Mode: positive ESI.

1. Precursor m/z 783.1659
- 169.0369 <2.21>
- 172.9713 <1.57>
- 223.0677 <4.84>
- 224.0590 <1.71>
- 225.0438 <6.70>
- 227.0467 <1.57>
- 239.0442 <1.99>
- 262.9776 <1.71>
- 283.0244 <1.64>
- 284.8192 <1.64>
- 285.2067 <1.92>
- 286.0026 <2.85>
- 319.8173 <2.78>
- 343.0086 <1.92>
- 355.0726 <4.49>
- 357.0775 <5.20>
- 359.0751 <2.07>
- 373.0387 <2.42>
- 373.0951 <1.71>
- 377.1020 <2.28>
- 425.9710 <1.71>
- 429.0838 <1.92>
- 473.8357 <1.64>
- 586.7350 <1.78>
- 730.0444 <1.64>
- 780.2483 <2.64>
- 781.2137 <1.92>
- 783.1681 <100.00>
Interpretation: Reads as siloxane background ion. This scan alone may not settle the call. (p = 0.93). Observed at 451 s.

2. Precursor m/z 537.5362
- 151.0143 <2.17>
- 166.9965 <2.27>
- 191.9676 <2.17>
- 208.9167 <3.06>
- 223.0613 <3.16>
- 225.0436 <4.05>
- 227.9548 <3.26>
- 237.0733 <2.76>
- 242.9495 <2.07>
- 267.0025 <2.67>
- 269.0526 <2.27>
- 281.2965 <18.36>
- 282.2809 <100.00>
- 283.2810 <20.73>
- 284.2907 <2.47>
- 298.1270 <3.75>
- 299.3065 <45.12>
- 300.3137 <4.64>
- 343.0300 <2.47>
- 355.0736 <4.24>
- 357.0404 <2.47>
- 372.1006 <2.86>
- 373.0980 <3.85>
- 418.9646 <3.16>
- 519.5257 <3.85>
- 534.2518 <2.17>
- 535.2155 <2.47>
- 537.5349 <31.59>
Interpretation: Composition C34H69N2O2+; not identified further. This scan alone may not settle the call. Observed at 451 s.

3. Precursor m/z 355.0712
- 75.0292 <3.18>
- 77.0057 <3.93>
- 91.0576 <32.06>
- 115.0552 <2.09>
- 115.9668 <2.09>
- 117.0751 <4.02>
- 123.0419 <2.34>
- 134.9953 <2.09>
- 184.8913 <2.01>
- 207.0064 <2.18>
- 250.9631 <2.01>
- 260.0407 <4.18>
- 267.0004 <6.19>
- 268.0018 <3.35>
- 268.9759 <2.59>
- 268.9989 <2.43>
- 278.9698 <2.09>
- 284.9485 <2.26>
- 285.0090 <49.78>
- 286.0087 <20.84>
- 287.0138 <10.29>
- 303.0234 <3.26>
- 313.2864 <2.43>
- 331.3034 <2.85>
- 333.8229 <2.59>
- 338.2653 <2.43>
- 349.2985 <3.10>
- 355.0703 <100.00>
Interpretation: Reads as siloxane background ion. (p = 0.95). Observed at 454 s.

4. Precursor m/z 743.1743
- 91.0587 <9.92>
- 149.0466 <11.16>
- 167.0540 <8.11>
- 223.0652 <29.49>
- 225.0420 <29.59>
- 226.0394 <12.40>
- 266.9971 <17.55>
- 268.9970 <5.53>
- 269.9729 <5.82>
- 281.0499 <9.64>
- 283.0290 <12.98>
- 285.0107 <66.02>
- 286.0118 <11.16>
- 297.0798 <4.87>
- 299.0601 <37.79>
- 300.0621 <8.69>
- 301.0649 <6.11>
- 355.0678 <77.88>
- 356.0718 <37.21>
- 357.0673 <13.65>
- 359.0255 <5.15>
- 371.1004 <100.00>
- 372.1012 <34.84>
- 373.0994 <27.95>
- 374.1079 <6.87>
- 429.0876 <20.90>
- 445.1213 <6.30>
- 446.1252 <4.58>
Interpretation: Reads as siloxane background ion. (p = 0.95). Observed at 455 s.

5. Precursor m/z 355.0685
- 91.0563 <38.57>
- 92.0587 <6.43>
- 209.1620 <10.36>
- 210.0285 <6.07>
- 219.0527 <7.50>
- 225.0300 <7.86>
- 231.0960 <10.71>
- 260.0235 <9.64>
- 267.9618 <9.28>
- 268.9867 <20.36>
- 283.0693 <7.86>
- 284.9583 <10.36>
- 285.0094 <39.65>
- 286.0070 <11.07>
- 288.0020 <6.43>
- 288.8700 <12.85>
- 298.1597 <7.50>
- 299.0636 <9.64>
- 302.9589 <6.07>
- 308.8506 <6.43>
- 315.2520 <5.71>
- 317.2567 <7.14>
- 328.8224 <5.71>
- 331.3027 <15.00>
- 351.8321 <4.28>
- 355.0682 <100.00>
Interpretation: Reads as siloxane background ion. This scan alone may not settle the call. (p = 0.93). Observed at 456 s.

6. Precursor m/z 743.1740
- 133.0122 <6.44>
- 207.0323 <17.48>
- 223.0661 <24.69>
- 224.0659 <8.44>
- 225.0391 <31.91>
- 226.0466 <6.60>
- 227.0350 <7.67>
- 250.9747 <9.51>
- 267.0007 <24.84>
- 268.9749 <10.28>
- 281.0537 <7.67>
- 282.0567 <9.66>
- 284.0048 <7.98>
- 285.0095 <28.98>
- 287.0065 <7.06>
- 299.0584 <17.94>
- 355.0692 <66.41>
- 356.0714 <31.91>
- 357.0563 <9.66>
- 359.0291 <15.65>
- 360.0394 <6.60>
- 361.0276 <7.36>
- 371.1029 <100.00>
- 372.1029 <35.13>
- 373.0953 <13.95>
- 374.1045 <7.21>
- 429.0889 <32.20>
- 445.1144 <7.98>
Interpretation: Reads as siloxane background ion. (p = 0.95). Observed at 456 s.

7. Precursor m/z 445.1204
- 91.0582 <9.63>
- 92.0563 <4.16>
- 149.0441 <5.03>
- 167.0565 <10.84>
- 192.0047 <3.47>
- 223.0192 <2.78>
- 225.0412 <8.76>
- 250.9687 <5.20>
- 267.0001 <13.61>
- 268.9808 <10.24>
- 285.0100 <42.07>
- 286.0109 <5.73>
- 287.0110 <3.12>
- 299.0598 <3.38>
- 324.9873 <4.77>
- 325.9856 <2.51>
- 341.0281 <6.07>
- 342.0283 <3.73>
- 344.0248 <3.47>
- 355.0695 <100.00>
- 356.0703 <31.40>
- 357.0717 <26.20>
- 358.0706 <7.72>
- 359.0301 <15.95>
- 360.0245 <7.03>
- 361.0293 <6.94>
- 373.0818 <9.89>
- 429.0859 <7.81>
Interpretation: Reads as siloxane background ion. (p = 0.95). Observed at 457 s.

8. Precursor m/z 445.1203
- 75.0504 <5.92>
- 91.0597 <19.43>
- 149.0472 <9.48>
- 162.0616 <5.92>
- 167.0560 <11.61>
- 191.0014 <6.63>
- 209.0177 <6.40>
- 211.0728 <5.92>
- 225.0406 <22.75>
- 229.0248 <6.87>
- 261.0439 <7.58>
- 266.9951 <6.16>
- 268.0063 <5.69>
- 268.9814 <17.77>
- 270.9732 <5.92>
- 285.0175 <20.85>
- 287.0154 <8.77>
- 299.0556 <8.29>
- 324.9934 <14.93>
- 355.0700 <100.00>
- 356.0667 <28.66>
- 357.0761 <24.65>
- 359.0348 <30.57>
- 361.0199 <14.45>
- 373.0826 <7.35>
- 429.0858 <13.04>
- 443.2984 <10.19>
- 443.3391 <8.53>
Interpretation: Reads as siloxane background ion. This scan alone may not settle the call. (p = 0.93). Observed at 460 s.

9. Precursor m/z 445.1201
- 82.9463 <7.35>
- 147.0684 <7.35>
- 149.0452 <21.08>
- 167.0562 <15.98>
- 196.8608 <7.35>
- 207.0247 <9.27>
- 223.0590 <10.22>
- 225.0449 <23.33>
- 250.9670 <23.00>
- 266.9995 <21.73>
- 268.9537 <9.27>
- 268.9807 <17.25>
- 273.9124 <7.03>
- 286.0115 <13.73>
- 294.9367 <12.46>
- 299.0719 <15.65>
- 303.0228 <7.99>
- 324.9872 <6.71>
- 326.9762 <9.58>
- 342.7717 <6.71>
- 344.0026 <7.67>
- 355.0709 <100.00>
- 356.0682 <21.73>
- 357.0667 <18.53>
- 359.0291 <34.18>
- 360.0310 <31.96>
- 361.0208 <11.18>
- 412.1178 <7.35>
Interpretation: Reads as siloxane background ion. This scan alone may not settle the call. (p = 0.93). Observed at 461 s.

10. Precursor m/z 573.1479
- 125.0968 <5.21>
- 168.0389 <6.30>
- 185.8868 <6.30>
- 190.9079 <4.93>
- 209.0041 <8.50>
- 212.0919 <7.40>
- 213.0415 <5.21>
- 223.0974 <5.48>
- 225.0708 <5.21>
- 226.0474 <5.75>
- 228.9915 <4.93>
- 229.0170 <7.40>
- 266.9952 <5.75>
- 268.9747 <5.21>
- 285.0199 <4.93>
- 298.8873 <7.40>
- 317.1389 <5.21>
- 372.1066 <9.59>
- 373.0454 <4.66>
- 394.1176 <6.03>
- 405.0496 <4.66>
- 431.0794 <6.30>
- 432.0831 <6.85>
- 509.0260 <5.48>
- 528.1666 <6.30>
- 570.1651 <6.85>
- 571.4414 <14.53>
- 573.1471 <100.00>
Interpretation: Fragments with one fitting formula: 168.0389 C6H6N3O3+, 125.0968 C8H13O+. Observed at 461 s.

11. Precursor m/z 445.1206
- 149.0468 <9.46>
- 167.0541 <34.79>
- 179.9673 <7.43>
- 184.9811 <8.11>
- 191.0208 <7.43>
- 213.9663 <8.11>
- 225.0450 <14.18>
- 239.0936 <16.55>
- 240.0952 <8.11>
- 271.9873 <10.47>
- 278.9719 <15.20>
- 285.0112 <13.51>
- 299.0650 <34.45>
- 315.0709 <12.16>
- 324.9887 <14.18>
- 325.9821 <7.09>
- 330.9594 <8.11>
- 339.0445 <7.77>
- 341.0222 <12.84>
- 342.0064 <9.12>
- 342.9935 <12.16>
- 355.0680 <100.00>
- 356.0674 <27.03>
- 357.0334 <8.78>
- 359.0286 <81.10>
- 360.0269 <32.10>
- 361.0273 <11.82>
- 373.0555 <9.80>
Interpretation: Reads as siloxane background ion. This scan alone may not settle the call. (p = 0.93). Observed at 461 s.

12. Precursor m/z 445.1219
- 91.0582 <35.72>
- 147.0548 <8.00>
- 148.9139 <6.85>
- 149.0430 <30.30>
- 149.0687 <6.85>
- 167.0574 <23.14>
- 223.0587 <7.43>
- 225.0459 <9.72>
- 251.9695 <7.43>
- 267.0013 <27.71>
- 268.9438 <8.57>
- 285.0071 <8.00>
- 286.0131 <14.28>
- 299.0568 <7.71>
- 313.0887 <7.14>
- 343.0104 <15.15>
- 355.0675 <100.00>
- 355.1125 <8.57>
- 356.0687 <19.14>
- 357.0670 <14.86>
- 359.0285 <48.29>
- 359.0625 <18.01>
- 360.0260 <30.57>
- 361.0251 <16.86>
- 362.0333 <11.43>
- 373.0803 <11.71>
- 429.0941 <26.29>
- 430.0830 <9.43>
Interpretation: Reads as siloxane background ion. This scan alone may not settle the call. (p = 0.90). Observed at 462 s.

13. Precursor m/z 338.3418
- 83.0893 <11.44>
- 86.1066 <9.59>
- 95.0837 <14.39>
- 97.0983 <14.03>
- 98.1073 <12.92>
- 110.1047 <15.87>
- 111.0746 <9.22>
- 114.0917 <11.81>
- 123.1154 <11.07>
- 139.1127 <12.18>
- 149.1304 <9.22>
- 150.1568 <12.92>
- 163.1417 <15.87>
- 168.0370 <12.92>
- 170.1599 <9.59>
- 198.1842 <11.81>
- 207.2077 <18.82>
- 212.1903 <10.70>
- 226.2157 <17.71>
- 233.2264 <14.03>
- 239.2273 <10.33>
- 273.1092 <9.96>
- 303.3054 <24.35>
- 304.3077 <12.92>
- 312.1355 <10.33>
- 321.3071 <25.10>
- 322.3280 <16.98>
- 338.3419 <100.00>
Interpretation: Best ion formula, uncertain: C22H44NO+. Some main peaks are unassigned, so the spectrum may be mixed. Observed at 465 s.

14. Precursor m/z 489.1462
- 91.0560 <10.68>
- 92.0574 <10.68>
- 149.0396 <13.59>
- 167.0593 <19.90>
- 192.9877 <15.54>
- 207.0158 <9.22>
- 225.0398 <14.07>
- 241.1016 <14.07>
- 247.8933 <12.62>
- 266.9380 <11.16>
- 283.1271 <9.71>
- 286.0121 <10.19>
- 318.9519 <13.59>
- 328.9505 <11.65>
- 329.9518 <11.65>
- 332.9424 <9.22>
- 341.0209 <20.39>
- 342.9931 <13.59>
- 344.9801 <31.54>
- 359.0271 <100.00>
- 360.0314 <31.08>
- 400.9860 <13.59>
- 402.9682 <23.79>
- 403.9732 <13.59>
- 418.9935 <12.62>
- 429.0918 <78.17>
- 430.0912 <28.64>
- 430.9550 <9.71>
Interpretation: Reads as siloxane background ion. This scan alone may not settle the call. (p = 0.93). Observed at 466 s.

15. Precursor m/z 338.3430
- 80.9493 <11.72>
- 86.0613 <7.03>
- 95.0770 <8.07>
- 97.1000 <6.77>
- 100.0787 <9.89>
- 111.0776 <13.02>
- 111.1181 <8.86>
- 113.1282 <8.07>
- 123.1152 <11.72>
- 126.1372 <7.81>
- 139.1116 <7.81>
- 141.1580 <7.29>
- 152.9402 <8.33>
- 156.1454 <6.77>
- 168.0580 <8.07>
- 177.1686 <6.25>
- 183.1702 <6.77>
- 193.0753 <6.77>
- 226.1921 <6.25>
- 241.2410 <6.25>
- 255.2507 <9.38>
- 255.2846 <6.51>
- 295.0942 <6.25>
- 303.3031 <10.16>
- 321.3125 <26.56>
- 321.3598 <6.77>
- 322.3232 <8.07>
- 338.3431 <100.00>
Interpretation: Best ion formula, uncertain: C22H44NO+. Observed at 467 s.

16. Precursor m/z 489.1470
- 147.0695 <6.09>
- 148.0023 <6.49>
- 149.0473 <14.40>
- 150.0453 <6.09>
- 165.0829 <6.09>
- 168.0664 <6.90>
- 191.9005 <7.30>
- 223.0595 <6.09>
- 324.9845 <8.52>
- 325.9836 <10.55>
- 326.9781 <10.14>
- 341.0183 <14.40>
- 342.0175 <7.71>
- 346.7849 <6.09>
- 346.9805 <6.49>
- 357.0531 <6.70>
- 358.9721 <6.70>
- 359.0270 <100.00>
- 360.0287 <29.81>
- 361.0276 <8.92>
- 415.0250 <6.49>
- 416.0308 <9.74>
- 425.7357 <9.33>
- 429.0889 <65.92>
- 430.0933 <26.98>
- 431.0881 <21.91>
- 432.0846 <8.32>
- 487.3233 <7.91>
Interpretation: Reads as siloxane background ion. (p = 0.95). Observed at 471 s.

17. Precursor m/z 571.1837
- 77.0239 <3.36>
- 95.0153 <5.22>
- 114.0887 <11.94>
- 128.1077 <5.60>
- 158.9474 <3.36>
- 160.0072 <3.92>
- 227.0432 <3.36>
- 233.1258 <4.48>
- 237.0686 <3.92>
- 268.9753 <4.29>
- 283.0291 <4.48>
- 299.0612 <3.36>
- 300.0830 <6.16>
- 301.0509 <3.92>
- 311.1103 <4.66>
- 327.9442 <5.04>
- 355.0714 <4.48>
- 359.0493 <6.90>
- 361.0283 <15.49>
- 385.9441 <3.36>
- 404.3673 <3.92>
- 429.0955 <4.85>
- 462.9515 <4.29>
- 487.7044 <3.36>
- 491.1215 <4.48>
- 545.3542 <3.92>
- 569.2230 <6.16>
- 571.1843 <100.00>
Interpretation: Fragments with one fitting formula: 128.1077 C7H14NO+, 77.0239 C2H5O3+. Observed at 471 s.

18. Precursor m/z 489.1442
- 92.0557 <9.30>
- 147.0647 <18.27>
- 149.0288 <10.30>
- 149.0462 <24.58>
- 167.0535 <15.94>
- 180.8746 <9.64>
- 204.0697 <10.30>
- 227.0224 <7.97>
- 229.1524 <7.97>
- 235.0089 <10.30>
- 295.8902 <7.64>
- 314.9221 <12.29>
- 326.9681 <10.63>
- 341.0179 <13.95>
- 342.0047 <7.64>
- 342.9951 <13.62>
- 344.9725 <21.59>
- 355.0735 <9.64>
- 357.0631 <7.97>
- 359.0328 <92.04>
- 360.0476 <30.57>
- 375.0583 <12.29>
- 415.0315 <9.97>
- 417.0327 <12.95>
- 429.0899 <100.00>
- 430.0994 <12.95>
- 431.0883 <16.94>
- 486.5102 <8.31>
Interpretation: Reads as siloxane background ion. This scan alone may not settle the call. (p = 0.93). Observed at 472 s.

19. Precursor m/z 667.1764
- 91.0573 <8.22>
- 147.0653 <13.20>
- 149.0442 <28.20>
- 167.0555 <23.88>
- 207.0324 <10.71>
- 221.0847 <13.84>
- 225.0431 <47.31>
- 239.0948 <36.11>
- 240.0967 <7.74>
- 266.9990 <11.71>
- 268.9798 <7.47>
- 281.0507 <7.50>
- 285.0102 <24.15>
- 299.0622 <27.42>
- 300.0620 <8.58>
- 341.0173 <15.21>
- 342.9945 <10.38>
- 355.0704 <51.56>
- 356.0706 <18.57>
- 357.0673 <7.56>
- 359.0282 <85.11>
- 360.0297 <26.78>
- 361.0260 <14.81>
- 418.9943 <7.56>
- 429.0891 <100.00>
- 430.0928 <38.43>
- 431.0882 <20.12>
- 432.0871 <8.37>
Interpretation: Reads as siloxane background ion. (p = 0.95). Observed at 473 s.

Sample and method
Acquired on: maXis
Run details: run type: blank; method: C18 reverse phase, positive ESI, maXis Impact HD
Study: HMP cultures full set
